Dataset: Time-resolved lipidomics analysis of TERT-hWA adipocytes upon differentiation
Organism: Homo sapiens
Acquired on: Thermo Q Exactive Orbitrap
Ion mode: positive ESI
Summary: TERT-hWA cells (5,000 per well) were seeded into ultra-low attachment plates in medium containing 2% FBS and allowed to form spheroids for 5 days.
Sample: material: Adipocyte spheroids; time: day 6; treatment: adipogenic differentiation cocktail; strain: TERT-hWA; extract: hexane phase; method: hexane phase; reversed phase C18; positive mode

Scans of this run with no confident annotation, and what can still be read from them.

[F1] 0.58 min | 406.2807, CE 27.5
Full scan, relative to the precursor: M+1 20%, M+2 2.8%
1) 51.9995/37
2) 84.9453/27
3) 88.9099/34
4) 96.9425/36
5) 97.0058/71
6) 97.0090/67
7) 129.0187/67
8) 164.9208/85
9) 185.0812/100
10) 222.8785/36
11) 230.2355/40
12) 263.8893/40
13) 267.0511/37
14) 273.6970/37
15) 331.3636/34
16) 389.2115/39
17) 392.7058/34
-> Ion formula probably C20H40NO7+. This spectrum alone may not be enough to confirm it. Some main peaks are unassigned, so the spectrum may be mixed.

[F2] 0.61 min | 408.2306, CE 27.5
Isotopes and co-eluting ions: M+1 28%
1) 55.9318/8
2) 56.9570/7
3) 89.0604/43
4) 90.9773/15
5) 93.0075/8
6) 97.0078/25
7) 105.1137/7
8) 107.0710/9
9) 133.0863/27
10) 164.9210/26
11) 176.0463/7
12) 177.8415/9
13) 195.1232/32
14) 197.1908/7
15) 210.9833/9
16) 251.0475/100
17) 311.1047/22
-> By mass alone: 133.0863 C6H13O3+, 107.0710 C4H11O3+, 89.0604 C4H9O2+. Possible markers: 133.0863 (polyethylene glycol unit), 89.0604 (polyethylene glycol unit).

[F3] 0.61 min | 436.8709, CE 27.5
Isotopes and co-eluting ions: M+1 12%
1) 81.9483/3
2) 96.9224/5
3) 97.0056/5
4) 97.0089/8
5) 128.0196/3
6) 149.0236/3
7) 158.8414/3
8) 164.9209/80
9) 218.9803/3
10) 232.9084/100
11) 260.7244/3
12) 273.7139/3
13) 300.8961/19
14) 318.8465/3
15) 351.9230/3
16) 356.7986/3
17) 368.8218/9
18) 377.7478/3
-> Likely inorganic or metal-containing ion. Confidence 0.80.

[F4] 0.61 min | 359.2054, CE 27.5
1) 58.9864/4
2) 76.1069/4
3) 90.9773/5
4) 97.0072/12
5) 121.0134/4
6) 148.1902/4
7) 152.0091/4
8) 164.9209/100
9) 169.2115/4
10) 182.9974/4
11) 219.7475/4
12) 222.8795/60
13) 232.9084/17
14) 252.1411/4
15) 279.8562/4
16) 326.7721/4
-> Ion formula probably C21H28NO4+. The selected precursor is its M+1 isotope peak. The spectrum may be mixed.

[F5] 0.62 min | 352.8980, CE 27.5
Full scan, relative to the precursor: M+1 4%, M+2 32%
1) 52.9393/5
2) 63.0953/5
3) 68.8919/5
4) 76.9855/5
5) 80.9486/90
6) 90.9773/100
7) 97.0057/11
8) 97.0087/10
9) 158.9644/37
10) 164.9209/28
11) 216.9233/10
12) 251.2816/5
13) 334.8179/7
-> Likely inorganic or metal-containing ion. Confidence 0.80.

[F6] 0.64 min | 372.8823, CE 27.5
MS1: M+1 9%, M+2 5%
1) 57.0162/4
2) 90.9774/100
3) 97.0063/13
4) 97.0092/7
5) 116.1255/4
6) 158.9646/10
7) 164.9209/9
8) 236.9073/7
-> Likely inorganic or metal-containing ion. Confidence 0.80.

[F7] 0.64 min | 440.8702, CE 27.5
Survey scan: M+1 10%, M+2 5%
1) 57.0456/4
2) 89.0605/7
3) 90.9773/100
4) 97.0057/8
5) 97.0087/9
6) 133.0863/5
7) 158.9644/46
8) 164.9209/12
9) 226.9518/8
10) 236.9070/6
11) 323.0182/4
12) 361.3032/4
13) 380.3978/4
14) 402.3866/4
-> Likely inorganic or metal-containing ion. Confidence 0.80.

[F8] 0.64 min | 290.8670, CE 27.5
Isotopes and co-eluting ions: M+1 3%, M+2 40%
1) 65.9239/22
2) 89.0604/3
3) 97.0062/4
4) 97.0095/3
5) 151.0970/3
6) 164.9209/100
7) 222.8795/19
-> Likely inorganic or metal-containing ion. Confidence 0.80.

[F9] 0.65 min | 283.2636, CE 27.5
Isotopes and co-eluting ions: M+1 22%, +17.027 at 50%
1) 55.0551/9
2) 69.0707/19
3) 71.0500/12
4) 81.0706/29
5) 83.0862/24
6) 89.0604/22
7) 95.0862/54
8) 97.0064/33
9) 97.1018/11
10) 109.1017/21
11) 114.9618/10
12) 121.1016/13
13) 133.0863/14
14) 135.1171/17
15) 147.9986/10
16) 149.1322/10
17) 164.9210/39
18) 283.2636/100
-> C18H35O2+; most likely C18H34O2 as [M+H]+. No structure assigned. Confidence 0.90.

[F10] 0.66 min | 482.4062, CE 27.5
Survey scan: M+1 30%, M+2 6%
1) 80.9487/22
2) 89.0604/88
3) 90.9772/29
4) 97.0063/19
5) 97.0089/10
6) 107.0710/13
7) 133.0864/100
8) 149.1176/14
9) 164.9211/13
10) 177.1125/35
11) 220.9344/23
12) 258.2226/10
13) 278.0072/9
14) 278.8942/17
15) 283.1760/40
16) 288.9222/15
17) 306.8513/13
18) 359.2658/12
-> C25H56NO7+; most likely C25H52O7 as [M+NH4]+. No structure assigned. This scan alone may not settle the call. Confidence 0.91.
Ranked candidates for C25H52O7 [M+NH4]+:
- CCCCCCCCCCCCCOCCOCCOCCOCCOCCOCCO (21%)
- CCCCCCCCCCCC(C)OCCOCCOCCOCCOCCOCCO (in silico) (5%)
- something else (74%)

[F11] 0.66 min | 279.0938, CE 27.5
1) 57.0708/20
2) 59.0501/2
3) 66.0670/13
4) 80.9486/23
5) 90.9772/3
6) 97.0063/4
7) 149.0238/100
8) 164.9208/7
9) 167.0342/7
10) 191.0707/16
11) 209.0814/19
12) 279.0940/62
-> Ion formula probably C18H16OP+. Some main peaks are unassigned, so the spectrum may be mixed. The spectrum may be mixed.

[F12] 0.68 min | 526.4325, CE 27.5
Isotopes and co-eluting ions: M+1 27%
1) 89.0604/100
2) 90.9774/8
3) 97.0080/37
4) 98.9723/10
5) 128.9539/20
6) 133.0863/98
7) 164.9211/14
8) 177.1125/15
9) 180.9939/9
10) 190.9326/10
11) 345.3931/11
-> C27H60NO8+; most likely C27H56O8 as [M+NH4]+. No structure assigned. This scan alone may not settle the call. Confidence 0.78.
Ranked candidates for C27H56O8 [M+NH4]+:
- CCCCCCCCCCCCCOCCOCCOCCOCCOCCOCCOCCO (32%)
- CC(C)CCCCCCCCCCOCCOCCOCCOCCOCCOCCOCCO (4%)
- something else (64%)

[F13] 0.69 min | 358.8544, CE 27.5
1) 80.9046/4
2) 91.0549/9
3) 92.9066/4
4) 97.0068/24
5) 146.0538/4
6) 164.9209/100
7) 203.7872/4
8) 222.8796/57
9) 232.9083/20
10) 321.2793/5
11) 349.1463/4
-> Likely inorganic or metal-containing ion. Confidence 0.80. The spectrum may be mixed.

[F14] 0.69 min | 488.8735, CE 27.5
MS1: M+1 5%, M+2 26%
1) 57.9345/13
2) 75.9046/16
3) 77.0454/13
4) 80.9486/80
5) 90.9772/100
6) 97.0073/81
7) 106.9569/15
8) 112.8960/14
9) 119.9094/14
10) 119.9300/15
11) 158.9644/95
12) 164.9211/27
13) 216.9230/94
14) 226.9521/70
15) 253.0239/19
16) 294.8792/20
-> Likely inorganic or metal-containing ion. Confidence 0.80.

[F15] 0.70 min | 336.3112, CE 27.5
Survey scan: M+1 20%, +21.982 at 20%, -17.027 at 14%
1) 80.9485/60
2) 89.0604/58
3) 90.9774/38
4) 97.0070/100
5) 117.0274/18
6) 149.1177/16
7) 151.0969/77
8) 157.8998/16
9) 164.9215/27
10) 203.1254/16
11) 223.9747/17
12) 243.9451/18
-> Ion formula probably C18H42NO4+. This scan alone may not settle the call. Some main peaks are unassigned, so the spectrum may be mixed.

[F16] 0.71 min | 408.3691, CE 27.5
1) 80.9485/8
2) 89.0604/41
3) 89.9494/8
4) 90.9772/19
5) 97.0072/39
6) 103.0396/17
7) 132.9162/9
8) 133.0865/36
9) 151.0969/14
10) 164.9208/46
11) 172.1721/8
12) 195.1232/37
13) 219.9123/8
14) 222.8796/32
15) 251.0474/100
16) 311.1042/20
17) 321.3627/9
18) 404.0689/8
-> Ion formula probably C22H50NO5+. This spectrum alone may not be enough to confirm it. Some main peaks are unassigned, so the spectrum may be mixed. The spectrum may be mixed.

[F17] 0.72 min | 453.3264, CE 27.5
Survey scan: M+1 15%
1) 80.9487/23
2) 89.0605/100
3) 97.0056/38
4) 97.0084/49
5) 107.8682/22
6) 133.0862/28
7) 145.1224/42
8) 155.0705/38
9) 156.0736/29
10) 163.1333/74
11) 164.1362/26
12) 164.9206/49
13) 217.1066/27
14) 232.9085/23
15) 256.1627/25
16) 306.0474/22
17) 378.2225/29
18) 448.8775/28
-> Ion formula C22H46NO8+; adduct and structure open. The selected precursor is its M+1 isotope peak.

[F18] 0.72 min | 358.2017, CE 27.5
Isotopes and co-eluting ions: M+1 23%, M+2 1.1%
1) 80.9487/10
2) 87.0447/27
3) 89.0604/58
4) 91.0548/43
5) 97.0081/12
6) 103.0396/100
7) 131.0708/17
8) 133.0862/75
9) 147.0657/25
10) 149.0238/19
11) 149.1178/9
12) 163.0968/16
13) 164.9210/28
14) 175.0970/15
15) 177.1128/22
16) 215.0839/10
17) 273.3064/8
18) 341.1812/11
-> Ion formula probably C21H28NO4+. Confidence 0.89.

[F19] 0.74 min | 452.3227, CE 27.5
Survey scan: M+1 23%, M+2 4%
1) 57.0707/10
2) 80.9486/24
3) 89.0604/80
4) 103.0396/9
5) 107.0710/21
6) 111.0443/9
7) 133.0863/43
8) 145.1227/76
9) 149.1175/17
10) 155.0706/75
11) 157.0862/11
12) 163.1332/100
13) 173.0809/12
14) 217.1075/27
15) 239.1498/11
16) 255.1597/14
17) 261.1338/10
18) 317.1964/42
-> Likely Bis[2-(2-butoxyethoxy)ethyl] hexandioate, CCCCOCCOCCOC(=O)CCCCC(=O)OCCOCCOCCCC (C22H42O8, [M+NH4]+). Confidence 0.71.
Ranked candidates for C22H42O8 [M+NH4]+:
- Bis[2-(2-butoxyethoxy)ethyl] hexandioate, CCCCOCCOCCOC(=O)CCCCC(=O)OCCOCCOCCCC (71%)
- something else (29%)

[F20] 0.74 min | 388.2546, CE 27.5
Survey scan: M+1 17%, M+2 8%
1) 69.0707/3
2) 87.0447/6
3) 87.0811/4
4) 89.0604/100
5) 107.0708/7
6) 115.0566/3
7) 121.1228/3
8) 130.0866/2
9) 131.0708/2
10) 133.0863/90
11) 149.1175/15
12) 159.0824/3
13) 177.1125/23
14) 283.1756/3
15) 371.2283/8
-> Likely Octaethylene glycol, OCCOCCOCCOCCOCCOCCOCCOCCO (C16H34O9, [M+NH4]+). Likely class: Organooxygen compounds. Confidence 0.89.
Ranked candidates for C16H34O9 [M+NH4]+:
- Octaethylene glycol, OCCOCCOCCOCCOCCOCCOCCOCCO (89%)
- something else (11%)

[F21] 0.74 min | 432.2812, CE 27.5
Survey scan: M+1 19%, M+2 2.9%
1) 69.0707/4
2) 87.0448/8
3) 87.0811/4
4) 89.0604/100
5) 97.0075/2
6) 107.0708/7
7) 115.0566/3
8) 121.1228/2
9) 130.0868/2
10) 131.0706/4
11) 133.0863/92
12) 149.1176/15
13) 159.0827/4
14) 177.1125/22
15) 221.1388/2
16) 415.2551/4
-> Likely Nonaethylene glycol, OCCOCCOCCOCCOCCOCCOCCOCCOCCO (C18H38O10, [M+NH4]+). Likely class: Organooxygen compounds. Confidence 0.86.
Ranked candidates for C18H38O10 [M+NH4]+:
- Nonaethylene glycol, OCCOCCOCCOCCOCCOCCOCCOCCOCCO (86%)
- something else (14%)

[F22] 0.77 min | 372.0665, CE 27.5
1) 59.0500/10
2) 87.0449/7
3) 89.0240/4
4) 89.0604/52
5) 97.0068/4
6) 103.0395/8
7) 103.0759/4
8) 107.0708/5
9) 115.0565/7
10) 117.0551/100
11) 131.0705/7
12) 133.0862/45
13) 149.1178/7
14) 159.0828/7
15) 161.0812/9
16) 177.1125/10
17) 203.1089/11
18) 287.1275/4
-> By mass alone: 133.0862 C6H13O3+, 117.0551 C5H9O3+, 89.0604 C4H9O2+. Possible markers: 133.0862 (polyethylene glycol unit), 89.0604 (polyethylene glycol unit). The spectrum may be mixed.

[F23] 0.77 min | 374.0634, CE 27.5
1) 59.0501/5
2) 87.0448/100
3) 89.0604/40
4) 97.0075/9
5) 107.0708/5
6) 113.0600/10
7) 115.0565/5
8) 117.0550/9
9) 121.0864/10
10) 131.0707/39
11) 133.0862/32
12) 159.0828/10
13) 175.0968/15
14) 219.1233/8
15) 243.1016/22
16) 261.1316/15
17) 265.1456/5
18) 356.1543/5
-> Likely inorganic or metal-containing ion. This scan alone may not settle the call. Confidence 0.78. The spectrum may be mixed.

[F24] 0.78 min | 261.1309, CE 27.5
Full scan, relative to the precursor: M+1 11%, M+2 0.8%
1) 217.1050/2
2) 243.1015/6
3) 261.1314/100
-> Ion formula probably C10H22NaO6+.

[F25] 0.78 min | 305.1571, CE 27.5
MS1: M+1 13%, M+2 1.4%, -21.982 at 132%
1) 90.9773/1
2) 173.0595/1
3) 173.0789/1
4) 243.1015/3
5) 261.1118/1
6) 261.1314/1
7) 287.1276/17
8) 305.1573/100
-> Ion formula C12H26NaO7+; adduct and structure open.
